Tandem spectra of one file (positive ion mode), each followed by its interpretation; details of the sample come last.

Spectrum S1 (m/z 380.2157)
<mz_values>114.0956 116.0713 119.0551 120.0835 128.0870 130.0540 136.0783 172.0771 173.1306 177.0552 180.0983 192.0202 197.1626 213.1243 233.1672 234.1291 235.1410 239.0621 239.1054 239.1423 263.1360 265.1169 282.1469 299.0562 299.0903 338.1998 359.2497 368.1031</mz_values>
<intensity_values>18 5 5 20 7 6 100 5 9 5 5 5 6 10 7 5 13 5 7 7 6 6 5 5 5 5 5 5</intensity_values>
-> Ion formula C19H30N3O5+; adduct and structure open. A better scan would help confirm this. Some main peaks are unassigned, so the spectrum may be mixed. tR 150 s.

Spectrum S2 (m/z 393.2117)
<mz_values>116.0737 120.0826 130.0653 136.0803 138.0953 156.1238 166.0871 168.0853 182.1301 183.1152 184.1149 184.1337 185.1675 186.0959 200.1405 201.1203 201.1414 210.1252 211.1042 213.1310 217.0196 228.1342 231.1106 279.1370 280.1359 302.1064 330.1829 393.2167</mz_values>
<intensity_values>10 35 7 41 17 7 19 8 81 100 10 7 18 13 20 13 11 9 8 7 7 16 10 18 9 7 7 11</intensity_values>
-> Ion C19H29N4O5+, likely [M+H]+ of C19H28N4O5; structure open. (p = 0.81). tR 157 s.
Candidates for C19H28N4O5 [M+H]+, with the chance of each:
Gln-Val-Phe, CC(C)C(NC(=O)C(N)CCC(N)=O)C(=O)NC(Cc1ccccc1)C(=O)O: 0.21
something else: 0.79
Assigned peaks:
393.2167 = C19H29N4O5+ (precursor)
330.1829 = C18H24N3O3+
280.1359 = C18H18NO2+
279.1370 = C14H19N2O4+
231.1106 = C8H15N4O4+
228.1342 = C10H18N3O3+
211.1042 = C5H15N4O5+
210.1252 = C10H16N3O2+
200.1405 = C9H18N3O2+
183.1152 = C9H15N2O2+
182.1301 = C9H16N3O+
166.0871 = C9H12NO2+
130.0653 = C9H8N+
120.0826 = C8H10N+

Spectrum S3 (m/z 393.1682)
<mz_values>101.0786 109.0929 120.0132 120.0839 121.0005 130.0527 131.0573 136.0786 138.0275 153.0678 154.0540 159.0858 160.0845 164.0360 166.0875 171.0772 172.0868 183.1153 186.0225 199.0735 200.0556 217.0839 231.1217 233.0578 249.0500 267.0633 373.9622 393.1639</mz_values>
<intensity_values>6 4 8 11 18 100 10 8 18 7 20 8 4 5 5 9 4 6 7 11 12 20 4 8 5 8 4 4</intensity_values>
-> Ion C16H29N2O7S+, likely [M+H]+ of C16H28N2O7S; structure open. (p = 0.84). tR 164 s.
Assigned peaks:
217.0839 = C8H13N2O5+
199.0735 = C8H11N2O4+
186.0225 = C7H8NO3S+
183.1153 = C9H15N2O2+
171.0772 = C7H11N2O3+
166.0875 = C9H12NO2+
164.0360 = C8H6NO3+
159.0858 = C8H15OS+
154.0540 = C4H12NO3S+
153.0678 = C7H9N2O2+
136.0786 = C5H14NOS+
130.0527 = C8H6N2+•
120.0839 = C5H14NS+
120.0132 = C3H6NO2S+

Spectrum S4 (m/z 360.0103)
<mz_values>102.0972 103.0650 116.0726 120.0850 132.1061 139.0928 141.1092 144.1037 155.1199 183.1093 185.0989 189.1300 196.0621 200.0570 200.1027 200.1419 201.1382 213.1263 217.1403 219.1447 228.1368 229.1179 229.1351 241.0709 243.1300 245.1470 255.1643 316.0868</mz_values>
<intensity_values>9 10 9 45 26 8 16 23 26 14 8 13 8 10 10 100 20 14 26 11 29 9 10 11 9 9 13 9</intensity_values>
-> Small ions: 155.1199 C8H15N2O+, 144.1037 C7H14NO2+. Formula: undetermined. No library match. tR 165 s.

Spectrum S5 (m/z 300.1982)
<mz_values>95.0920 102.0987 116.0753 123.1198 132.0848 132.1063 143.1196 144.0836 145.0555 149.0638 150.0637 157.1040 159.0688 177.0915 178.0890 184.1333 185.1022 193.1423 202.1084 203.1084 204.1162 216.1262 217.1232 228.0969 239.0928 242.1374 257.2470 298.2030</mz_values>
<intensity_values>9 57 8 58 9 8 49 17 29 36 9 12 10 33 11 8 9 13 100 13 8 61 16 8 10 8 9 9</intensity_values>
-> Formula: undetermined. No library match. tR 180 s.

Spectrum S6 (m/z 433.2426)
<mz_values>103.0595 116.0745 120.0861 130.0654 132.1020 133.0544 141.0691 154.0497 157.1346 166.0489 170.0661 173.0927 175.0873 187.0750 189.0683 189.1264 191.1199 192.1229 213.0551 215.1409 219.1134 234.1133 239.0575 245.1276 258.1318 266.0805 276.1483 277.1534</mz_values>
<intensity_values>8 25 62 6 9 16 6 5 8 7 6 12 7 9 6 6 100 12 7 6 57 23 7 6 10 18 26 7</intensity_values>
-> Ion C22H33N4O5+, likely [M+H]+ of C22H32N4O5; structure open. A better scan would help confirm this. (p = 0.82). tR 180 s.
Assigned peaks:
276.1483 = C15H20N2O3+•
266.0805 = C11H12N3O5+
258.1318 = C10H18N4O4+•
234.1133 = C13H16NO3+
219.1134 = C12H15N2O2+
215.1409 = C10H19N2O3+
213.0551 = C13H9O3+
191.1199 = C11H15N2O+
189.0683 = C10H9N2O2+
175.0873 = C10H11N2O+
173.0927 = C7H13N2O3+
157.1346 = C8H17N2O+
132.1020 = C6H14NO2+
130.0654 = C9H8N+

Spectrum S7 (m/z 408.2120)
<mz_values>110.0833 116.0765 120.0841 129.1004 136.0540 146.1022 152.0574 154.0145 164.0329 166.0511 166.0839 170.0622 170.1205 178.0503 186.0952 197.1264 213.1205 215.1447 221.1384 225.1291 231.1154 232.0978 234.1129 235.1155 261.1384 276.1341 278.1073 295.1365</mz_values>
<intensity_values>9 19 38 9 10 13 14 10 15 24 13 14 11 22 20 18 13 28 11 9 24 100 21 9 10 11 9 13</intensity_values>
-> [M+H]+ of C20H29N3O6; probably CCC(C)C(NC(=O)CCC(N)C(=O)O)C(=O)NC(Cc1ccccc1)C(=O)O or a near isomer. A better scan would help confirm this. (p = 0.78). tR 183 s.
Assigned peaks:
295.1365 = C19H19O3+
276.1341 = C14H18N3O3+
261.1384 = C18H17N2+
234.1129 = C13H16NO3+
232.0978 = C13H14NO3+
231.1154 = C13H15N2O2+
225.1291 = C16H17O+
215.1447 = C15H19O+
178.0503 = C9H8NO3+
170.0622 = C11H8NO+
166.0839 = C4H12N3O4+
166.0511 = C8H8NO3+
154.0145 = C6H4NO4+
152.0574 = C4H10NO5+

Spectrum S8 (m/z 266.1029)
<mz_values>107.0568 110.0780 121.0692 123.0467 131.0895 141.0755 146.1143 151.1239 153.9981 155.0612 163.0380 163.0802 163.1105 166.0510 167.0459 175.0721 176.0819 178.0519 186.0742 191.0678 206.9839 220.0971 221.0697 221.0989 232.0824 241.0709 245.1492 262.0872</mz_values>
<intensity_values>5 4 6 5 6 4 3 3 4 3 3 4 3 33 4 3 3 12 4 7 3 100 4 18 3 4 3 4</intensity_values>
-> Formula candidates: C13H16NO5+ 0.86. Top candidate: [M+H]+ of C13H15NO5. Under C13H16NO5+: peaks explained: 220.0971 C12H14NO3+, 178.0519 C9H8NO3+, 166.0510 C8H8NO3+. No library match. tR 188 s.

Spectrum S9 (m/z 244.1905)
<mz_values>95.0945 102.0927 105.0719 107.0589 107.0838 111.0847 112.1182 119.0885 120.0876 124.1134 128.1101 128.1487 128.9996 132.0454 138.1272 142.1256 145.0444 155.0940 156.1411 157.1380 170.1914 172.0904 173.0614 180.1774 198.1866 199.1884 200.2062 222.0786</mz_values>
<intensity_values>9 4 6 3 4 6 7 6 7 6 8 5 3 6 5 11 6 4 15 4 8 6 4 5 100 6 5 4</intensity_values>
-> Ion C13H26NO3+, likely [M+H]+ of C13H25NO3; structure open. Class: Carboxylic acids and derivatives. (p = 0.87). tR 204 s.
Assigned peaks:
198.1866 = C12H24NO+
170.1914 = C11H24N+
138.1272 = C9H16N+
124.1134 = C8H14N+

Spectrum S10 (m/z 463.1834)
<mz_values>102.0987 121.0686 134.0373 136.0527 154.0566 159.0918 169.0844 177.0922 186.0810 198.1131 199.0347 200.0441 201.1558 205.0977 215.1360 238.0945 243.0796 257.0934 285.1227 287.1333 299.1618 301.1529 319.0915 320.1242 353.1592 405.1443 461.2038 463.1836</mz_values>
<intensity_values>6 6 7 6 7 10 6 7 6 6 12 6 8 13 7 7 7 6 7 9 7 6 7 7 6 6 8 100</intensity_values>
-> Tentatively Diferuloyl putrescine, COc1cc(C=CC(=O)NCCCCNC(=O)C=Cc2ccc(O)c(OC)c2)ccc1O or a related isomer (C24H28N2O6, [M+Na]+). Another ion of the same compound would help confirm this. (p = 0.60). tR 225 s.
Assigned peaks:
463.1836 = C24H28N2NaO6+ (precursor)
353.1592 = C19H24NNaO4+•
320.1242 = C15H21NaO6+•
319.0915 = C13H16N2NaO6+
301.1529 = C15H22N2NaO3+
205.0977 = C11H13N2O2+
198.1131 = C10H16NO3+
186.0810 = C11H10N2O+•
177.0922 = C11H13O2+
169.0844 = C7H14NaO3+
159.0918 = C10H11N2+
136.0527 = C8H8O2+•
134.0373 = C8H6O2+•

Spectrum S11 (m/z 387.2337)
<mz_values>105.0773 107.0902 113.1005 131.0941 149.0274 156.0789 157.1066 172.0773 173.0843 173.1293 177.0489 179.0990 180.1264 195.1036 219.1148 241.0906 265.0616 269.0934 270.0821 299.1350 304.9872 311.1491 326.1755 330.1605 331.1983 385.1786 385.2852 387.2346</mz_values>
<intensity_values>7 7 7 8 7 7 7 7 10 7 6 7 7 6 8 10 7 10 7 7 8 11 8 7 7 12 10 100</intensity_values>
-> Ion formula probably C18H36NaO7+. A better scan would help confirm this. tR 231 s.

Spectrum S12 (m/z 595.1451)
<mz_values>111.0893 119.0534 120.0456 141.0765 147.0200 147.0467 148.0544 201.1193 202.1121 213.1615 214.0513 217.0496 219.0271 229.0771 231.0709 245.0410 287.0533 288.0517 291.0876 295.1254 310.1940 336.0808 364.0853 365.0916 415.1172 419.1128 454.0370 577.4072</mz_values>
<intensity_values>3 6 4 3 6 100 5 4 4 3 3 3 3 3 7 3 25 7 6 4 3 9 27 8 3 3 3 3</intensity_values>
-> Ion formula C30H27O13+; adduct and structure open. Some main peaks are unassigned, so the spectrum may be mixed. tR 233 s.

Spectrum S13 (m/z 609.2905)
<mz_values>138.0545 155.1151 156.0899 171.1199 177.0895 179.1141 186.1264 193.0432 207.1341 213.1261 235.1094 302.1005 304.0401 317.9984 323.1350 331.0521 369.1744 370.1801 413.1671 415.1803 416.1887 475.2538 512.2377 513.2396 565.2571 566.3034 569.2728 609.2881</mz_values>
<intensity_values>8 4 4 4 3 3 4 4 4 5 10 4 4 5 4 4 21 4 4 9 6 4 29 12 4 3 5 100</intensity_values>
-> Ion C30H42N4NaO8+, likely [M+Na]+ of C30H42N4O8; structure open. A better scan would help confirm this. (p = 0.88). tR 240 s.
Assigned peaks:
609.2881 = C30H42N4NaO8+ (precursor)
565.2571 = C29H38N2NaO8+
512.2377 = C25H35N3NaO7+
475.2538 = C22H36N4NaO6+
207.1341 = C8H19N2O4+
193.0432 = C3H10N2NaO6+
186.1264 = C11H17NNa+
179.1141 = C5H15N4O3+
177.0895 = C9H14NaO2+
155.1151 = C6H16N2NaO+

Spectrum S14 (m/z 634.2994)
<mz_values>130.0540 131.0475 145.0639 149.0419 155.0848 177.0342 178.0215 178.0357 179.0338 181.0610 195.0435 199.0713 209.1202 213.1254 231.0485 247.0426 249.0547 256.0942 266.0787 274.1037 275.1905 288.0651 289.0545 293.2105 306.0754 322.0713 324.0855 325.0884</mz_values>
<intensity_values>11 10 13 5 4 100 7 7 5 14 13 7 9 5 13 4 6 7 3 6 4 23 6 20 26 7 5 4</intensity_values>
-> Ion formula probably C28H48N3O11S+. (p = 0.81). tR 240 s.
Assigned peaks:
256.0942 = C10H14N3O5+
213.1254 = C10H17N2O3+
199.0713 = C8H11N2O4+
195.0435 = C5H11N2O4S+
181.0610 = C8H9N2O3+
149.0419 = C9H9S+
145.0639 = C8H7N3+•
131.0475 = C7H5N3+•
130.0540 = C8H6N2+•

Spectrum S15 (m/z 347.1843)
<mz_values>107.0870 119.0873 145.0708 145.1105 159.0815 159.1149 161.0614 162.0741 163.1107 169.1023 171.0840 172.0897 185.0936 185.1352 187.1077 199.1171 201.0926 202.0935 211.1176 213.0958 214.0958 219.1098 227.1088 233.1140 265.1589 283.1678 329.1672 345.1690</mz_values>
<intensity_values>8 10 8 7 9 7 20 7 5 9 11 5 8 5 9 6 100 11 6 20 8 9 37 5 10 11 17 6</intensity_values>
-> Ion C20H27O5+, likely [M+H]+ of C20H26O5; structure open. (p = 0.82). tR 241 s.
Assigned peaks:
265.1589 = C19H21O+
227.1088 = C15H15O2+
201.0926 = C13H13O2+
169.1023 = C13H13+
161.0614 = C10H9O2+
159.0815 = C11H11O+
119.0873 = C9H11+
107.0870 = C8H11+

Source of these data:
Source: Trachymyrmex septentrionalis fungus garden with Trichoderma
Acquired on: impact
Preparation in this study: DCM:MeOH 2:1 extraction; UltiMate 3000 UPLC, Kinetex 1.7 um C18 column (50x2.1 mm), Maxis Q-TOF (Bruker) ESI positive MS/MS.
Material: fungus garden
Extract: dichloromethane-methanol 2:1
Treatment: Trichoderma sp. JKS1921
Dataset: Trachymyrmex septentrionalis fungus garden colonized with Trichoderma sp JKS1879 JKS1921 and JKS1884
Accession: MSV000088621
